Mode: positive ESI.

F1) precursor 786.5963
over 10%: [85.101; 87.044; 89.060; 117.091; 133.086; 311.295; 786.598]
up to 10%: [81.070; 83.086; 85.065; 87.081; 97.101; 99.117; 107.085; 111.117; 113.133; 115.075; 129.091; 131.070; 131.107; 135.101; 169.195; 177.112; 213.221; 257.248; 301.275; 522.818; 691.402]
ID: Tentatively CCCCCCCCCCCCCCCCCC(=O)OCCOCCOCCOCCOCCOCCOCCOCCOCCOCCOCCO or a related isomer (C40H80O13, [M+NH4]+). tR 479 s.
Chance of each structure for C40H80O13 [M+NH4]+: CCCCCCCCCCCCCCCCCC(=O)OCCOCCOCCOCCOCCOCCOCCOCCOCCOCCOCCO, p=0.40; something else, p=0.60
Peaks: 786.598: C40H84NO13+ (precursor); 311.295: C20H39O2+; 301.275: C18H37O3+; 257.248: C16H33O2+; 177.112: C8H17O4+; 133.086: C6H13O3+; 117.091: C6H13O2+; 111.117: C8H15+; 97.101: C7H13+; 89.060: C4H9O2+; 87.044: C4H7O2+; 85.101: C6H13+; 83.086: C6H11+

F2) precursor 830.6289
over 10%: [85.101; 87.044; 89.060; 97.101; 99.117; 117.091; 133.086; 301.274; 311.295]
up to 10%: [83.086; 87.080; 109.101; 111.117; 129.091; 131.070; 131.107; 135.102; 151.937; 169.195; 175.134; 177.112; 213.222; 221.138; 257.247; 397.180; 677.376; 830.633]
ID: Fragments with one fitting formula: 169.195 C12H25+, 133.086 C6H13O3+, 117.091 C6H13O2+, 111.117 C8H15+, 99.117 C7H15+, 97.101 C7H13+, 89.060 C4H9O2+, 87.044 C4H7O2+, 85.101 C6H13+, 83.086 C6H11+. Often a marker: 133.086 (polyethylene glycol unit), 89.060 (polyethylene glycol unit); isomers are possible. tR 480 s.

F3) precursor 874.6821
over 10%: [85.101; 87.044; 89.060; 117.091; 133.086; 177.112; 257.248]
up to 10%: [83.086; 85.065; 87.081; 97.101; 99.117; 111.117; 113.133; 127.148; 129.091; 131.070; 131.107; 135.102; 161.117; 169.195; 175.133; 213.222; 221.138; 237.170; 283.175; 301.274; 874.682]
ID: C45H96NO14+; most likely C45H92O14 as [M+NH4]+. No structure assigned. tR 481 s.
Peaks: 874.682: C45H96NO14+ (precursor); 301.274: C18H37O3+; 257.248: C16H33O2+; 213.222: C14H29O+; 177.112: C8H17O4+; 169.195: C12H25+; 161.117: C8H17O3+; 133.086: C6H13O3+; 131.107: C7H15O2+; 117.091: C6H13O2+; 111.117: C8H15+; 99.117: C7H15+; 97.101: C7H13+; 89.060: C4H9O2+; 87.044: C4H7O2+; 85.101: C6H13+; 83.086: C6H11+

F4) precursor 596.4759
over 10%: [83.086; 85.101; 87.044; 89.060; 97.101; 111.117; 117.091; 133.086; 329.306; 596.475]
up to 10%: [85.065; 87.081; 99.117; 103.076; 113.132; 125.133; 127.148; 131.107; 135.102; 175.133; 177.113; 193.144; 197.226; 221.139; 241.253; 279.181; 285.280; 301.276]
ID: Tentatively C=CCOCCOCCOCCOCCOCCOCCOCCOCCOCCCCCCCCCCCC or a related isomer (C31H62O9, [M+NH4]+). tR 484 s.
Chance of each structure for C31H62O9 [M+NH4]+: C=CCOCCOCCOCCOCCOCCOCCOCCOCCOCCCCCCCCCCCC, p=0.30; CCCCCCCCCCCCOCCOCCOCCOCCOCCOCCOCCOC1CCCCO1, p=0.03; something else, p=0.67
Peaks: 596.475: C31H66NO9+ (precursor); 329.306: C20H41O3+; 285.280: C18H37O2+; 241.253: C16H33O+; 197.226: C14H29+; 125.133: C9H17+; 117.091: C6H13O2+; 111.117: C8H15+; 99.117: C7H15+; 97.101: C7H13+; 87.081: C5H11O+; 87.044: C4H7O2+; 85.101: C6H13+; 83.086: C6H11+

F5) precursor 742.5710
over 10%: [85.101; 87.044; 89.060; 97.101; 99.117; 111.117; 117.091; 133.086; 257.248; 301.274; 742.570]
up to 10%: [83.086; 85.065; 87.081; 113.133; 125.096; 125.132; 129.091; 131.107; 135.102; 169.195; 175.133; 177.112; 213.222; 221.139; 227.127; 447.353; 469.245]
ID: Best ion formula, uncertain: C38H80NO12+. tR 484 s.
Peaks: 742.570: C38H80NO12+ (precursor); 301.274: C18H37O3+; 257.248: C16H33O2+; 227.127: C12H19O4+; 221.139: C10H21O5+; 213.222: C14H29O+; 177.112: C8H17O4+; 175.133: C9H19O3+; 169.195: C12H25+; 133.086: C6H13O3+; 131.107: C7H15O2+; 117.091: C6H13O2+; 113.133: C8H17+; 111.117: C8H15+; 99.117: C7H15+; 97.101: C7H13+; 89.060: C4H9O2+; 87.044: C4H7O2+; 85.101: C6H13+; 83.086: C6H11+

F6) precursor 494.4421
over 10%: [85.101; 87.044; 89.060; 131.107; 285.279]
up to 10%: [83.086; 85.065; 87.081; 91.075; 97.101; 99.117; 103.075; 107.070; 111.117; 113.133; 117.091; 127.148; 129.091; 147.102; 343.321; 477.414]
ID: Tentatively CCCCCCCCCCCCCCOCC(C)OCC(C)OCC(C)OCCOCCO or a related isomer (C27H56O6, [M+NH4]+). tR 485 s.
Chance of each structure for C27H56O6 [M+NH4]+: CCCCCCCCCCCCCCOCC(C)OCC(C)OCC(C)OCCOCCO, p=0.25; CCCCCCCCCCCCCCOCCOCCOCC(C)OCCOCCOCC (in silico), p=0.04; something else, p=0.71
Peaks: 147.102: C7H15O3+; 131.107: C7H15O2+; 97.101: C7H13+; 87.044: C4H7O2+; 85.101: C6H13+; 83.086: C6H11+

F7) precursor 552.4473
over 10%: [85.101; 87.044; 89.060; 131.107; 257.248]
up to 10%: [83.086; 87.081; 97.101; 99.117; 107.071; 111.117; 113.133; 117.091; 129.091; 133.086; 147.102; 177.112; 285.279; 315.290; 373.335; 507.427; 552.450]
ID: Tentatively C=CCOCCOCCOCCOCCOCCOCCOCCOCCCCCCCCCCCC or a related isomer (C29H58O8, [M+NH4]+). tR 486 s.
Chance of each structure for C29H58O8 [M+NH4]+: C=CCOCCOCCOCCOCCOCCOCCOCCOCCCCCCCCCCCC, p=0.38; something else, p=0.62
Peaks: 552.450: C29H62NO8+ (precursor); 315.290: C19H39O3+; 257.248: C16H33O2+; 131.107: C7H15O2+; 97.101: C7H13+; 87.044: C4H7O2+; 85.101: C6H13+

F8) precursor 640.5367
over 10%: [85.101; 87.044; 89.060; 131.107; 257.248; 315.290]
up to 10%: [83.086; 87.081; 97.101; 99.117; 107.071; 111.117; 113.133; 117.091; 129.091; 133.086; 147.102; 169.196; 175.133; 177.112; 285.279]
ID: C34H74NO9+; most likely C34H70O9 as [M+NH4]+. No structure assigned. Class: Organooxygen compounds. tR 486 s.
Chance of each structure for C34H70O9 [M+NH4]+: CCCCCCCCCCCCOCC(C)OCC(C)OCC(C)OCC(C)OCC(C)OCC(C)OCCOCCO, p=0.10; something else, p=0.90
Peaks: 315.290: C19H39O3+; 285.279: C18H37O2+; 257.248: C16H33O2+; 131.107: C7H15O2+; 117.091: C6H13O2+; 97.101: C7H13+; 87.044: C4H7O2+; 85.101: C6H13+

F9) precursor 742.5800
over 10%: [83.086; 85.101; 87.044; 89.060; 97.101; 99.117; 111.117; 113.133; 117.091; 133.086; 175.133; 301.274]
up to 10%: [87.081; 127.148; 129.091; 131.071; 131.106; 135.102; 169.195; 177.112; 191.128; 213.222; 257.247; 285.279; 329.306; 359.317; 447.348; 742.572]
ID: Fragments with one fitting formula: 169.195 C12H25+, 133.086 C6H13O3+, 117.091 C6H13O2+, 113.133 C8H17+, 111.117 C8H15+, 99.117 C7H15+, 97.101 C7H13+, 89.060 C4H9O2+, 87.081 C5H11O+, 87.044 C4H7O2+, 85.101 C6H13+, 83.086 C6H11+. Often a marker: 133.086 (polyethylene glycol unit), 89.060 (polyethylene glycol unit); isomers are possible. tR 489 s.

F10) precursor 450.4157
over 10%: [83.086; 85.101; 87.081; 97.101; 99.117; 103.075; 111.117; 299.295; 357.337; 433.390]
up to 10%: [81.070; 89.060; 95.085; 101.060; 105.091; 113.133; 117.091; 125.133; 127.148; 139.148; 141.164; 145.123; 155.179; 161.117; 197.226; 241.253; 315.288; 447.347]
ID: C25H56NO5+; most likely C25H52O5 as [M+NH4]+. No structure assigned. Class: Organooxygen compounds. tR 490 s.
Peaks: 433.390: C25H53O5+ loss of NH3; 357.337: C22H45O3+ loss of C3H11NO2; 241.253: C16H33O+; 197.226: C14H29+; 127.148: C9H19+; 125.133: C9H17+; 117.091: C6H13O2+; 113.133: C8H17+; 111.117: C8H15+; 103.075: C5H11O2+; 99.117: C7H15+; 97.101: C7H13+; 87.081: C5H11O+; 85.101: C6H13+; 83.086: C6H11+

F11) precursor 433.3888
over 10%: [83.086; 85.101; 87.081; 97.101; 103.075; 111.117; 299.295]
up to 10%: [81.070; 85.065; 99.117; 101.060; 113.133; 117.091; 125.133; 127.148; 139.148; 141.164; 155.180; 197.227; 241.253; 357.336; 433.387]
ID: Best ion formula, uncertain: C25H53O5+. tR 490 s.
Peaks: 433.387: C25H53O5+ (precursor); 299.295: C19H39O2+; 125.133: C9H17+; 113.133: C8H17+; 111.117: C8H15+; 103.075: C5H11O2+; 99.117: C7H15+; 97.101: C7H13+; 87.081: C5H11O+; 85.101: C6H13+; 83.086: C6H11+

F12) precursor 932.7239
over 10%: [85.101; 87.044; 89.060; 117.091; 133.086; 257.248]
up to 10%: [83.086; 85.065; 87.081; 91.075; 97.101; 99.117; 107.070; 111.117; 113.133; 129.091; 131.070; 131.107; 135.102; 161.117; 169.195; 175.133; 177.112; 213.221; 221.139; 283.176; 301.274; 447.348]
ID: C48H102NO15+; most likely C48H98O15 as [M+NH4]+. No structure assigned. tR 492 s.
Peaks: 301.274: C18H37O3+; 257.248: C16H33O2+; 177.112: C8H17O4+; 133.086: C6H13O3+; 131.107: C7H15O2+; 117.091: C6H13O2+; 111.117: C8H15+; 99.117: C7H15+; 97.101: C7H13+; 89.060: C4H9O2+; 87.044: C4H7O2+; 85.101: C6H13+; 83.086: C6H11+

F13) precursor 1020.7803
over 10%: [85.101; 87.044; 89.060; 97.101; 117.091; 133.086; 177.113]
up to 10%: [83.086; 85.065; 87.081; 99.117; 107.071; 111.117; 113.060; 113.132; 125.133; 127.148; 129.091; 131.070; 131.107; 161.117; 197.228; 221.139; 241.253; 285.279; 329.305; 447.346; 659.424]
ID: C52H110NO17+; most likely C52H106O17 as [M+NH4]+. No structure assigned. tR 492 s.
Peaks: 329.305: C20H41O3+; 285.279: C18H37O2+; 177.113: C8H17O4+; 161.117: C8H17O3+; 133.086: C6H13O3+; 117.091: C6H13O2+; 111.117: C8H15+; 99.117: C7H15+; 97.101: C7H13+; 89.060: C4H9O2+; 87.044: C4H7O2+; 85.101: C6H13+; 83.086: C6H11+

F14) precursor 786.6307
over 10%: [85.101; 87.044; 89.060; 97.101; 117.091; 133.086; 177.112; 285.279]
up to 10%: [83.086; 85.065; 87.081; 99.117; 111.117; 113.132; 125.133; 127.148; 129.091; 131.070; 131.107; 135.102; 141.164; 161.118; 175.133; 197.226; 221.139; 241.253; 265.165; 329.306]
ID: Tentatively CCCCCCCCCCCCCCOCC(C)OCC(C)OCC(C)OCC(C)OCC(C)OCCOCCOCCOCCOCCOCCO or a related isomer (C41H84O12, [M+NH4]+). Class: Organooxygen compounds. tR 492 s.
Chance of each structure for C41H84O12 [M+NH4]+: CCCCCCCCCCCCCCOCC(C)OCC(C)OCC(C)OCC(C)OCC(C)OCCOCCOCCOCCOCCOCCO, p=0.12; something else, p=0.88
Peaks: 329.306: C20H41O3+; 285.279: C18H37O2+; 131.107: C7H15O2+; 117.091: C6H13O2+; 111.117: C8H15+; 99.117: C7H15+; 97.101: C7H13+; 87.044: C4H7O2+; 85.101: C6H13+; 83.086: C6H11+

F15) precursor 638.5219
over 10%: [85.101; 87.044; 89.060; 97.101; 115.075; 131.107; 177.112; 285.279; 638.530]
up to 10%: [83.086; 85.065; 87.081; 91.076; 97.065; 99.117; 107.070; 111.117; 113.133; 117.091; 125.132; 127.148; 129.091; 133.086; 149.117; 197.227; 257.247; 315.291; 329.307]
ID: Best ion formula, uncertain: C34H72NO9+. The call may need more than this one scan. tR 492 s.
Chance of each structure for C34H68O9 [M+NH4]+: CCCCCCCCCCCCCCCCCCCC(=O)OCCOCCOCCOCCOCCOCCOCCO (in silico), p=0.10; something else, p=0.90
Peaks: 285.279: C18H37O2+; 131.107: C7H15O2+; 117.091: C6H13O2+; 115.075: C6H11O2+; 111.117: C8H15+; 99.117: C7H15+; 97.101: C7H13+; 97.065: C6H9O+; 87.044: C4H7O2+; 85.101: C6H13+; 83.086: C6H11+

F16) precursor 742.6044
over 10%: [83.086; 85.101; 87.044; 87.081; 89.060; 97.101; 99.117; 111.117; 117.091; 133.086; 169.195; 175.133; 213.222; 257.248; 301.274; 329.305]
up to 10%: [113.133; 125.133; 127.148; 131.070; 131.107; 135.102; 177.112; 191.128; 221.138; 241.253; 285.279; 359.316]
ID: C39H84NO11+; most likely C39H80O11 as [M+NH4]+. No structure assigned. tR 493 s.
Peaks: 359.316: C21H43O4+; 329.305: C20H41O3+; 301.274: C18H37O3+; 285.279: C18H37O2+; 257.248: C16H33O2+; 241.253: C16H33O+; 213.222: C14H29O+; 191.128: C9H19O4+; 175.133: C9H19O3+; 169.195: C12H25+; 135.102: C6H15O3+; 131.107: C7H15O2+; 131.070: C6H11O3+; 127.148: C9H19+; 125.133: C9H17+; 117.091: C6H13O2+; 113.133: C8H17+; 111.117: C8H15+; 99.117: C7H15+; 97.101: C7H13+; 87.081: C5H11O+; 87.044: C4H7O2+; 85.101: C6H13+; 83.086: C6H11+

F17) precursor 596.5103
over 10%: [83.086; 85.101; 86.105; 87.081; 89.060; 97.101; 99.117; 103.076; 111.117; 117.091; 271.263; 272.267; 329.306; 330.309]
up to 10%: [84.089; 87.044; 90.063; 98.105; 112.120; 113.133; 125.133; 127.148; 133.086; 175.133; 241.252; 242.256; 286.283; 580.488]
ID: Tentatively CCCCCCCCCCCCCCCOCC(C)OCC(C)OCC(C)OCCOCCOCCOCCO or a related isomer (C32H66O8, [M+NH4]+). Class: Organooxygen compounds. tR 493 s.
Peaks: 271.263: C17H35O2+; 241.252: C16H33O+; 175.133: C9H19O3+; 127.148: C9H19+; 125.133: C9H17+; 117.091: C6H13O2+; 113.133: C8H17+; 111.117: C8H15+; 103.076: C5H11O2+; 99.117: C7H15+; 97.101: C7H13+; 87.081: C5H11O+; 87.044: C4H7O2+; 85.101: C6H13+; 83.086: C6H11+

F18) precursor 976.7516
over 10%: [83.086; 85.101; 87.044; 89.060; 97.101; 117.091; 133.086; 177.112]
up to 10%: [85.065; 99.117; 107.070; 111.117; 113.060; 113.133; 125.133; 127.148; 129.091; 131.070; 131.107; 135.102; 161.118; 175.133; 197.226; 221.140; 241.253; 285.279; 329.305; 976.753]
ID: Fragments with one fitting formula: 161.118 C8H17O3+, 133.086 C6H13O3+, 117.091 C6H13O2+, 111.117 C8H15+, 97.101 C7H13+, 89.060 C4H9O2+, 87.044 C4H7O2+, 85.101 C6H13+, 83.086 C6H11+. Often a marker: 133.086 (polyethylene glycol unit), 89.060 (polyethylene glycol unit); isomers are possible. tR 494 s.

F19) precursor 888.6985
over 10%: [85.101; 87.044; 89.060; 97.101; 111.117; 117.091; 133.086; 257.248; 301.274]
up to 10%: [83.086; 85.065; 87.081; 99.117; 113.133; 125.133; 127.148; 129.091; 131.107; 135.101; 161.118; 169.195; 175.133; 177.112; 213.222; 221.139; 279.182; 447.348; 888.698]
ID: C46H98NO14+; most likely C46H94O14 as [M+NH4]+. No structure assigned. tR 494 s.
Peaks: 888.698: C46H98NO14+ (precursor); 301.274: C18H37O3+; 257.248: C16H33O2+; 221.139: C10H21O5+; 213.222: C14H29O+; 177.112: C8H17O4+; 175.133: C9H19O3+; 169.195: C12H25+; 133.086: C6H13O3+; 131.107: C7H15O2+; 117.091: C6H13O2+; 113.133: C8H17+; 111.117: C8H15+; 99.117: C7H15+; 97.101: C7H13+; 89.060: C4H9O2+; 87.081: C5H11O+; 87.044: C4H7O2+; 85.101: C6H13+; 83.086: C6H11+

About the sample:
Organism listed for the study: Homo sapiens
Instrument: Q Exactive
Preparation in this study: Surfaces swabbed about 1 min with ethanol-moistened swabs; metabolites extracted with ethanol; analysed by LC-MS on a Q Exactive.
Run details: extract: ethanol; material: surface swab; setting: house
Study: Homechem LCMS data
Keywords: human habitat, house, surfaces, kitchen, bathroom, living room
